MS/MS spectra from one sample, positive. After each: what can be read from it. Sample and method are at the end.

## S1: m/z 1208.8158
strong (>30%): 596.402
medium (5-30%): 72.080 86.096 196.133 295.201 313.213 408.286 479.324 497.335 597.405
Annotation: Composition C60H110N11O14+; not identified further. Another ion of the same compound would help confirm this. Some main peaks are unassigned, so the spectrum may be mixed. It comes off at 3.6 min.

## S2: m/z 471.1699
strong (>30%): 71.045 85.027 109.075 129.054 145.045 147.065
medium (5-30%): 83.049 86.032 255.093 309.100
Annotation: Best ion formula, uncertain: C18H31O14+. (p = 0.80). It comes off at 3.1 min.
Peak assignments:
- 83.049 C5H7O+
- 85.027 C4H5O2+
- 129.054 C6H9O3+
- 147.065 C6H11O4+
- 309.100 C15H17O7+

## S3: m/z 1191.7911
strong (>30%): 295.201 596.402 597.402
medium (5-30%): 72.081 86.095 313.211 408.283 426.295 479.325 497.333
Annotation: Ion C60H107N10O14+, likely [2M+H]+ of C30H53N5O7; structure open. Another ion of the same compound would help confirm this. (p = 0.80). It comes off at 3.6 min.
Peak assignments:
- 72.081 C4H10N+
- 86.095 C5H12N+

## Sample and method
Acquired on: Maxis II HD Bruker q-TOF
Run details: material: methyl 2-(9,10a-dihydroxy-4a-methoxy-1-methyl-5,10-dioxo-3,4-dihydro-1H-benzo[g]isochromen-3-yl)acetate; run type: standard
Study: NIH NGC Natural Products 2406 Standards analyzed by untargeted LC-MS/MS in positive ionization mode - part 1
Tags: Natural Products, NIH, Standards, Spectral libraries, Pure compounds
